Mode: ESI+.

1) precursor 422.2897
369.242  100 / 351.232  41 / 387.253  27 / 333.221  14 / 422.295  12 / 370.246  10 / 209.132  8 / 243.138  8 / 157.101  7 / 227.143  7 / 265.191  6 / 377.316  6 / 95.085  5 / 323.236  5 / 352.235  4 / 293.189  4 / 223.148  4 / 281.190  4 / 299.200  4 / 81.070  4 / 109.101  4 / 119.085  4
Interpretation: [M+NH4]+ of C24H36O5; a weak lead is 3a-7,12-diketo-cholanic-acid, CC(CCC(=O)O)C1CCC2C3C(=O)CC4CC(O)CCC4(C)C3CC(=O)C12C or something close to it. Class: Steroids and steroid derivatives. Estimated probability 0.68. Retention time: 4.6 min.
Fragment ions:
- 95.085 = C7H11+
- 157.101 = C12H13+
- 209.132 = C16H17+
- 223.148 = C17H19+
- 227.143 = C16H19O+
- 293.189 = C21H25O+
- 323.236 = C23H31O+ loss of CH9NO4
- 333.221 = C24H29O+ loss of H11NO4
- 351.232 = C24H31O2+ loss of H9NO3
- 369.242 = C24H33O3+ loss of 2 H2O + NH3
- 387.253 = C24H35O4+ loss of H2O + NH3
- 422.295 = C24H40NO5+ (precursor)
Possible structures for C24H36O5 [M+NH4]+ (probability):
- 3a-7,12-diketo-cholanic-acid, CC(CCC(=O)O)C1CCC2C3C(=O)CC4CC(O)CCC4(C)C3CC(=O)C12C (45%)
- none of these (55%)

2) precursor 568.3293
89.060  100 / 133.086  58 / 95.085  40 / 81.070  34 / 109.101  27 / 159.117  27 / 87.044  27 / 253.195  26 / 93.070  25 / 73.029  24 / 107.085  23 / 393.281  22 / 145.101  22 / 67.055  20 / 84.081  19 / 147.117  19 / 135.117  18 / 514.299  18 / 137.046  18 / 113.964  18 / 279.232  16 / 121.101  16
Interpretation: Composition C30H50NO7S+; not identified further. A better scan would help confirm this. Estimated probability 0.90. Retention time: 4.7 min.
Fragment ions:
- 67.055 = C5H7+
- 73.029 = C3H5O2+
- 81.070 = C6H9+
- 84.081 = C5H10N+
- 87.044 = C4H7O2+
- 93.070 = C7H9+
- 95.085 = C7H11+
- 107.085 = C8H11+
- 109.101 = C8H13+
- 113.964 = C3NO2S+
- 121.101 = C9H13+
- 135.117 = C10H15+
- 145.101 = C11H13+
- 147.117 = C11H15+
- 159.117 = C12H15+
- 253.195 = C19H25+
- 279.232 = C18H31O2+
- 393.281 = C24H41O2S+
- 514.299 = C30H44NO4S+ loss of 3 H2O

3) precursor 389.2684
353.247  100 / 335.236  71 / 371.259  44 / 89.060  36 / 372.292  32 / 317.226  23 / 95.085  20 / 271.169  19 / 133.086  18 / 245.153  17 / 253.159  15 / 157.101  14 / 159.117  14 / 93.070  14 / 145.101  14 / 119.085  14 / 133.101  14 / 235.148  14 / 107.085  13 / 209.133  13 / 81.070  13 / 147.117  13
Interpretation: [M+H-H2O]+ of C24H38O5; best candidate, uncertain: 7-Ketodeoxycholic acid, CC(CCC(=O)O)C1CCC2C3C(=O)CC4CC(O)CCC4(C)C3CC(O)C12C. Class: Steroids and steroid derivatives. Estimated probability 0.68. Retention time: 4.7 min.
Fragment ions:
- 81.070 = C6H9+
- 93.070 = C7H9+
- 95.085 = C7H11+
- 107.085 = C8H11+
- 119.085 = C9H11+
- 145.101 = C11H13+
- 147.117 = C11H15+
- 157.101 = C12H13+
- 159.117 = C12H15+
- 209.133 = C16H17+
- 245.153 = C16H21O2+
- 271.169 = C18H23O2+
- 317.226 = C24H29+ loss of H8O4
- 335.236 = C24H31O+ loss of 3 H2O
- 353.247 = C24H33O2+ loss of 2 H2O
- 371.259 = C24H35O3+ loss of H2O
Possible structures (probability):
- 7-Ketodeoxycholic acid, CC(CCC(=O)O)C1CCC2C3C(=O)CC4CC(O)CCC4(C)C3CC(O)C12C as [M+H-H2O]+ (68%)
- CC(CCC(=O)O)C1CCC2C3=CCC4CC(O)CCC4(C)C3=CC(O)C21C as [M+H]+ (4%)
- none of these (28%)

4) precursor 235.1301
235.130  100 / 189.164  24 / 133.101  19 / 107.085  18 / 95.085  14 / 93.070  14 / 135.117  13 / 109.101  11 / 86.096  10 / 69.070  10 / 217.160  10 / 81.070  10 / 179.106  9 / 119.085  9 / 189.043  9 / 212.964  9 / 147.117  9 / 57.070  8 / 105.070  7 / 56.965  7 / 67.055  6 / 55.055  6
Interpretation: Fragments with one fitting formula: 135.117 C10H15+, 109.101 C8H13+, 107.085 C8H11+, 95.085 C7H11+, 93.070 C7H9+, 86.096 C5H12N+, 81.070 C6H9+, 69.070 C5H9+, 67.055 C5H7+, 57.070 C4H9+, 55.055 C4H7+. No confident formula. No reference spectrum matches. Retention time: 4.7 min.

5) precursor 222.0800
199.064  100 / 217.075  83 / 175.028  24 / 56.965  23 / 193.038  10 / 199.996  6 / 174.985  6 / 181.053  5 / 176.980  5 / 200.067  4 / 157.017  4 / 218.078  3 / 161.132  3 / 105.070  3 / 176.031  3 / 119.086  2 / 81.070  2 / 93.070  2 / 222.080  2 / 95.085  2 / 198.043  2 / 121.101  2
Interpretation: Probably not a sample metabolite as such: calcium adduct ion, CaC10H16NO2+. Estimated probability 0.53. Retention time: 4.8 min.

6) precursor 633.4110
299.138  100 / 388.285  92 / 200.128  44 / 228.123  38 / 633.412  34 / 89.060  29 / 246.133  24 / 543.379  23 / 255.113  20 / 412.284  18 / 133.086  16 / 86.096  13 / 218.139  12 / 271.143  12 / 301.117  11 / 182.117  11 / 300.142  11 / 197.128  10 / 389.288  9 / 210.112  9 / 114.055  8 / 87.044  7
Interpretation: Fragments with one fitting formula: 114.055 C5H8NO2+, 89.060 C4H9O2+, 87.044 C4H7O2+, 86.096 C5H12N+. Formula candidates: C35H57N2O8+ (93% of fragment height). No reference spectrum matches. Retention time: 4.8 min.

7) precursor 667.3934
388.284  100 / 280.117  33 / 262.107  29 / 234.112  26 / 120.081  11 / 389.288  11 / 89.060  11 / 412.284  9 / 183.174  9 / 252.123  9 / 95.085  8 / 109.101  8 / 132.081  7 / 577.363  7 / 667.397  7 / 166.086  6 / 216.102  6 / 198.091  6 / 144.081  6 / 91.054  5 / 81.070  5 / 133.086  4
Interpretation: Tentative composition C38H55N2O8+. Estimated probability 0.69. Retention time: 4.8 min.
Fragment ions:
- 81.070 = C6H9+
- 91.054 = C7H7+
- 95.085 = C7H11+
- 109.101 = C8H13+
- 120.081 = C8H10N+
- 132.081 = C9H10N+
- 144.081 = C10H10N+
- 166.086 = C9H12NO2+
- 183.174 = C12H23O+
- 198.091 = C13H12NO+
- 216.102 = C13H14NO2+
- 234.112 = C13H16NO3+
- 252.123 = C13H18NO4+
- 262.107 = C14H16NO4+
- 280.117 = C14H18NO5+
- 388.284 = C24H38NO3+
- 412.284 = C26H38NO3+
- 577.363 = C35H49N2O5+ loss of C3H6O3
- 667.397 = C38H55N2O8+ (precursor)

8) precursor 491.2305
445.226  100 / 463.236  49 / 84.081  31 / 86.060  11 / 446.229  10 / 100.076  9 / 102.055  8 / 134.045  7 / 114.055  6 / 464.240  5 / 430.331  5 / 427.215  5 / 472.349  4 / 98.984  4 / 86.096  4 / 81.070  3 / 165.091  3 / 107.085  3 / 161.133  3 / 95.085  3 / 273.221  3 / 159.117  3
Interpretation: Neutral losses: CO to 463.236, CH2O2 to 445.226. Fragments with one fitting formula: 114.055 C5H8NO2+, 102.055 C4H8NO2+, 100.076 C5H10NO+, 86.060 C4H8NO+, 84.081 C5H10N+. Formula candidates: C26H36ClN2O5+ (84% of fragment height). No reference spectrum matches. Retention time: 4.9 min.

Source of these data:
Organism or sample type: Homo sapiens
Acquired on: Q Exactive
Study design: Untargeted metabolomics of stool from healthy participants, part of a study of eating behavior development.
Extract: ethanol-water (9:1)
Clinical group: healthy
Material: stool
Method: C18 RP-UHPLC, Q Exactive, positive mode
Title: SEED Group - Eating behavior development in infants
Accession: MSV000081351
